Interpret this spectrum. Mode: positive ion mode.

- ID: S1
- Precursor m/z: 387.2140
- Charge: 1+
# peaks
63.942;2,
99.005;4 [C2H4NaO3+],
369.202;17 [C21H30NaO4+ (H2O lost)],
387.214;100 [C21H32NaO5+ precursor]
END
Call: Ion formula C21H32NaO5+; adduct and structure open. A better scan would help confirm this. (p = 0.91). Observed at 210 s.

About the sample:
Species: Rattus
Mass spectrometer: Q Exactive
Preparation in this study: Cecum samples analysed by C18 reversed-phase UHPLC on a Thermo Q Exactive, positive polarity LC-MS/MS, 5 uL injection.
Material: cecum
Method: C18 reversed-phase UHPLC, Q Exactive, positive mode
Dataset: SEED - Rat Cecum
